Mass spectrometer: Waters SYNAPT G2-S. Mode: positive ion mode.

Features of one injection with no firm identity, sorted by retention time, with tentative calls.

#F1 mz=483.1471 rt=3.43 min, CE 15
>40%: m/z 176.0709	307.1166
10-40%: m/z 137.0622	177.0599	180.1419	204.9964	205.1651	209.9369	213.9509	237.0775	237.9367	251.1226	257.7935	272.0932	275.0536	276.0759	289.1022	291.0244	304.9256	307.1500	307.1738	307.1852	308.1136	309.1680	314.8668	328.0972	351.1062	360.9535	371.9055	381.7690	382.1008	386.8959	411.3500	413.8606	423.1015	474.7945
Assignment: Ion formula probably C20H28NaO12+. A better scan would help confirm this. Some main peaks are unassigned, so the spectrum may be mixed.

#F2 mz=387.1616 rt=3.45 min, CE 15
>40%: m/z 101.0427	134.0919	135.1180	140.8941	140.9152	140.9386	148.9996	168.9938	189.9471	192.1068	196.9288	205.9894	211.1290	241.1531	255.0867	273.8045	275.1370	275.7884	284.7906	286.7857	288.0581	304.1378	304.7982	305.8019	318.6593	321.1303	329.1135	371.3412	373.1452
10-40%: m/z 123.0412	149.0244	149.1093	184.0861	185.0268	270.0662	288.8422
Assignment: The ion is C16H28NaO9+. A better scan would help confirm this. Some main peaks are unassigned, so the spectrum may be mixed.

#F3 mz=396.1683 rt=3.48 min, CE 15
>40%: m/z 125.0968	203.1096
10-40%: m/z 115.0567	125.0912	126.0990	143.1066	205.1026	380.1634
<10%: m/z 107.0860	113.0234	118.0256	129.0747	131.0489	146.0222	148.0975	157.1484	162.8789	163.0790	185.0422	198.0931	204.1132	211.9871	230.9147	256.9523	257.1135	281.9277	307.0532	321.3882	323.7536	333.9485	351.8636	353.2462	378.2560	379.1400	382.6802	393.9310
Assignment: Ion formula probably C16H30NO8S+. A better scan would help confirm this. Confidence 0.76.
Peak formulas, by exact mass: m/z 379.1400 C16H27O8S+ (loss of NH3); m/z 211.9871 C4H6NO7S+ (loss of C12H24O); m/z 205.1026 C16H13+ (loss of H17NO8S); m/z 203.1096 C10H19O2S+ (loss of C6H11NO6); m/z 198.0931 C13H12NO+ (loss of C3H18O7S); m/z 185.0422 C12H9S+; m/z 163.0790 C7H15O2S+; m/z 148.0975 C6H14NO3+; m/z 143.1066 C8H15O2+; m/z 131.0489 C9H7O+; m/z 129.0747 C7H13S+; m/z 125.0968 C8H13O+; m/z 115.0567 C6H11S+; m/z 113.0234 C5H5O3+; m/z 107.0860 C8H11+

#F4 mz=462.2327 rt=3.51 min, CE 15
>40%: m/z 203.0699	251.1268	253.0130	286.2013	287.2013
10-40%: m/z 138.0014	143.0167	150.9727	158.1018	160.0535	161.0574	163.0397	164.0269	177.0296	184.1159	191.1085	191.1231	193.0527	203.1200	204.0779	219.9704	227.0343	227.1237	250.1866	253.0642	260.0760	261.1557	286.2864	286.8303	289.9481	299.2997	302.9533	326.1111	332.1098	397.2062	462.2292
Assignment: Neutral losses: C6H8O6 to 286.2013.

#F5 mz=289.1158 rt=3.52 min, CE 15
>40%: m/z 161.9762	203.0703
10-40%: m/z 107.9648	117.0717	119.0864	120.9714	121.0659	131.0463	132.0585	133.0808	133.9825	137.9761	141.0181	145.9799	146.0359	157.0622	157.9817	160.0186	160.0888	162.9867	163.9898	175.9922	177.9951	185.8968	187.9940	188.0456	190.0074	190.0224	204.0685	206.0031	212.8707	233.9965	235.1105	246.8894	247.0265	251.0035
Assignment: Fragments with one fitting formula: 121.0659 C8H9O+, 119.0864 C9H11+.

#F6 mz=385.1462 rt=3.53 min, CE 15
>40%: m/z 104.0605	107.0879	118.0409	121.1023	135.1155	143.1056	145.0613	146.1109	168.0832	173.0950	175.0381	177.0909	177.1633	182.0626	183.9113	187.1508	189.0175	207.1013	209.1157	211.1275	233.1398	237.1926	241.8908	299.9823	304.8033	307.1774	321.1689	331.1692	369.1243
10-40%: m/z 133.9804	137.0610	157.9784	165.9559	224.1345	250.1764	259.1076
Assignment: The ion is C16H26NaO9+. A better scan would help confirm this.

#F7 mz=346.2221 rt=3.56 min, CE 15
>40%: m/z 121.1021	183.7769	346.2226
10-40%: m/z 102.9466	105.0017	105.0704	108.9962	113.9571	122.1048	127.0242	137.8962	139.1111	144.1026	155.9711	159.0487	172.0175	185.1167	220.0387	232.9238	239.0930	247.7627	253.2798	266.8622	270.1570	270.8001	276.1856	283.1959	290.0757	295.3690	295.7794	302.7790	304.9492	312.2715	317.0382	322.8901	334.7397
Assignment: Fragments with one fitting formula: 121.1021 C9H13+, 105.0704 C8H9+.

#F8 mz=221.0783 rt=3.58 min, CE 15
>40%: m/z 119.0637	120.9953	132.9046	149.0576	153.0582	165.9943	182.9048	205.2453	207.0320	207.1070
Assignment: Ion formula probably C10H14NaO4+. This ion alone may not settle the call. Some main peaks are unassigned, so the spectrum may be mixed.

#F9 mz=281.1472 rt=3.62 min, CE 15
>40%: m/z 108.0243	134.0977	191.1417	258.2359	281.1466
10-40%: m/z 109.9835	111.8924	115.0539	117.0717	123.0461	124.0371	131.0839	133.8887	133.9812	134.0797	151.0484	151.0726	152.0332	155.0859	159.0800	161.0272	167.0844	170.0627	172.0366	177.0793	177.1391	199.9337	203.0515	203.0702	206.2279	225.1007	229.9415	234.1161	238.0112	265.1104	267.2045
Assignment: Ion formula probably C12H22N2NaO4+. This ion alone may not settle the call. Some main peaks are unassigned, so the spectrum may be mixed.

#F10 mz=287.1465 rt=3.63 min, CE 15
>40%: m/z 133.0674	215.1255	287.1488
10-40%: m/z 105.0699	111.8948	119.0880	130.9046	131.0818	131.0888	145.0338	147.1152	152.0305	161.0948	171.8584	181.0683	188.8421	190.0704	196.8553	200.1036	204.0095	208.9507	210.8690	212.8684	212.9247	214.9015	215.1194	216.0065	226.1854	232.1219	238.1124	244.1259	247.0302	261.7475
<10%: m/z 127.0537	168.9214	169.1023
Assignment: Ion formula probably C14H23O6+. The call may need more than this one scan. Some main peaks are unassigned, so the spectrum may be mixed.

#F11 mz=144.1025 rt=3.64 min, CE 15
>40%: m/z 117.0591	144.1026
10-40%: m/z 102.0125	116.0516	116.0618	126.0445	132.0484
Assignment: Ion formula probably C7H14NO2+. A better scan would help confirm this. Some main peaks are unassigned, so the spectrum may be mixed.

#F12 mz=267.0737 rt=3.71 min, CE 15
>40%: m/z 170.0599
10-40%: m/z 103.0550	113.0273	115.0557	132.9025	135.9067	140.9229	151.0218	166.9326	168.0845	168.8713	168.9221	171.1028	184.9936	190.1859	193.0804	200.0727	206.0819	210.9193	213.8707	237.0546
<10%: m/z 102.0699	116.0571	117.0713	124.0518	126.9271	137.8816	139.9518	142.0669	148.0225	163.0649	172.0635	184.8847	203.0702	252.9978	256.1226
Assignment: Ion formula probably C13H12N2NaO3+. A better scan would help confirm this. Some main peaks are unassigned, so the spectrum may be mixed.

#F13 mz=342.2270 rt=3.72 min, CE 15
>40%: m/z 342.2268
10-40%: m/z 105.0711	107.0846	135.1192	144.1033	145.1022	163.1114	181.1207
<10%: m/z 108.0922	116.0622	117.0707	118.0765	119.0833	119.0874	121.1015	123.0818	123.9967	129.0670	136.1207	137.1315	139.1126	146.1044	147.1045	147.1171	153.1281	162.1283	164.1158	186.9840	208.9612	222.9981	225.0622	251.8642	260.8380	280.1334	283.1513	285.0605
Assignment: Tentatively the lipid CAR 11:2;O (C18H31NO5, [M+H]+). Confidence 0.55.
Peak formulas, by exact mass: m/z 342.2268 precursor; m/z 163.1114 C11H15O+ (loss of C7H17NO4); m/z 162.1283 C11H16N+ (loss of C7H16O5); m/z 153.1281 C10H17O+ (loss of C8H15NO4); m/z 147.1171 C11H15+ (loss of C7H17NO5); m/z 145.1022 C11H13+ (loss of C7H19NO5); m/z 144.1033 C7H14NO2+ (loss of C11H18O3); m/z 139.1126 C9H15O+; m/z 137.1315 C10H17+; m/z 123.0818 C8H11O+; m/z 121.1015 C9H13+; m/z 117.0707 C9H9+; m/z 107.0846 C8H11+; m/z 105.0711 C8H9+

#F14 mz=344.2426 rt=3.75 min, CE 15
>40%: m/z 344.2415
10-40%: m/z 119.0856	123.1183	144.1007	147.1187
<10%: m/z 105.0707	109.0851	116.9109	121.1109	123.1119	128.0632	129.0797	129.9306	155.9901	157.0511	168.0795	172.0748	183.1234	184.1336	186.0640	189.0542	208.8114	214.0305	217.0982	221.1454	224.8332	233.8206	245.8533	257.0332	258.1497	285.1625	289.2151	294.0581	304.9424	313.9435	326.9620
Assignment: Fragments with one fitting formula: 123.1183 C9H15+, 119.0856 C9H11+, 105.0707 C8H9+.

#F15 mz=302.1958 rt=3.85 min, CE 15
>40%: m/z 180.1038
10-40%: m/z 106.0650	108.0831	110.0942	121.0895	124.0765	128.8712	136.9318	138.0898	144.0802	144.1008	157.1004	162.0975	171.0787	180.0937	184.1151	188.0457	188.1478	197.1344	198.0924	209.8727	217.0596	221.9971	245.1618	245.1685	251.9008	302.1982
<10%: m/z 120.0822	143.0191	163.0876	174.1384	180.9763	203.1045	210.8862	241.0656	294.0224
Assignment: Ion formula probably C15H28NO5+. This ion alone may not settle the call. Some main peaks are unassigned, so the spectrum may be mixed.

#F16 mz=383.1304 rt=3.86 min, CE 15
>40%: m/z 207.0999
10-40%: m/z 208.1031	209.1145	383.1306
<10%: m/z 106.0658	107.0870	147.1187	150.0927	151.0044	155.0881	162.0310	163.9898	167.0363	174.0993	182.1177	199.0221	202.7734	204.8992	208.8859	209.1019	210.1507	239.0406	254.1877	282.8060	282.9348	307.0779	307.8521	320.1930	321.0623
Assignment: Ion C16H24NaO9+, likely [M+Na]+ of C16H24O9; structure open. A better scan would help confirm this. Confidence 0.71.
Peak formulas, by exact mass: m/z 383.1306 precursor; m/z 209.1145 C10H18NaO3+ (loss of C6H6O6); m/z 207.0999 C10H16NaO3+ (loss of C6H8O6); m/z 107.0870 C8H11+
